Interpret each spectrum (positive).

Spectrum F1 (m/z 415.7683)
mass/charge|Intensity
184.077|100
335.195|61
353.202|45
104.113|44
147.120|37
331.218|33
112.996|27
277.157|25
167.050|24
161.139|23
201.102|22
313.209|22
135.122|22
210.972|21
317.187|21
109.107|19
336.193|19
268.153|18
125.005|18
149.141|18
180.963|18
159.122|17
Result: Low-mass fragments fit 161.139 C6H17N4O+, 149.141 C5H17N4O+. RT 6.7 min.

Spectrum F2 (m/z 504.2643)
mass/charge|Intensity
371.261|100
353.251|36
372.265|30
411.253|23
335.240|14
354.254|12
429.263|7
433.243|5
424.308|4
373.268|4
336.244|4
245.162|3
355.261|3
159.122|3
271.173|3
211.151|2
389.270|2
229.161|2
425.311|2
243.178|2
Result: Ion C24H42NO8S+, likely [M+NH4]+ of C24H38O8S; structure open. Class: Steroids and steroid derivatives. RT 4.7 min.
Peak assignments: 335.240 = C21H35OS+ | 353.251 = C21H37O2S+ | 371.261 = C21H39O3S+ | 424.308 = C24H42NO5+
Candidates for C24H38O8S [M+NH4]+, with the chance of each: CC(CCC(=O)O)C1CCC2C3C(OS(=O)(=O)O)CC4CC(=O)CCC4(C)C3CC(O)C12C, p=40% | CC(CCC(=O)O)C1CCC2C3C(O)CC4CC(=O)CCC4(C)C3CC(OS(=O)(=O)O)C12C (in silico), p=4% | CC(CCC(=O)O)C1CCC2C3C(O)C=C4CC(OS(=O)(=O)O)CCC4(C)C3CC(O)C12C (in silico), p=4% | other, p=52%

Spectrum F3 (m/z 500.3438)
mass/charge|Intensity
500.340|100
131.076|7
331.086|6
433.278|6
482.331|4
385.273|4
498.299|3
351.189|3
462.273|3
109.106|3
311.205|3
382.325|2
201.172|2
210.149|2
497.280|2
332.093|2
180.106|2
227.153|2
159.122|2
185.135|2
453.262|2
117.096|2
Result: Mass differences fit H2O to 482.331. RT 5.0 min.

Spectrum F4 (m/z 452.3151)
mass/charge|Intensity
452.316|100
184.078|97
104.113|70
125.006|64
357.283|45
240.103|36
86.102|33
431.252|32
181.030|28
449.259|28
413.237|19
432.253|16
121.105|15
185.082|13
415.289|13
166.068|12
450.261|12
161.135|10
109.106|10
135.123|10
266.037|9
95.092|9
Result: The ion is C22H47NO6P+. Much of the strong signal is not assigned to this ion. RT 6.3 min.

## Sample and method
Organism: Mus musculus
Mass spectrometer: impact
Preparation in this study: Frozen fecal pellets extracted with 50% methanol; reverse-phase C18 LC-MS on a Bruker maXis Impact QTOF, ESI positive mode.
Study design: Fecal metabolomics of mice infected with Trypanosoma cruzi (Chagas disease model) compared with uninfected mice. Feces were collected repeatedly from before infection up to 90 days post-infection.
Treatment: Trypanosoma cruzi infection (CL+Luc)
Health: Chagas disease (infected)
Latitude and longitude as deposited: 32.84 N, 117.26 W
Infection phase: post
Method: LC-MS C18 positive ESI, maXis Impact
Material: feces
Extract: 50% methanol
Time: day 17 post-infection
Tags: Chagas, fecal, Trypanosoma cruzi
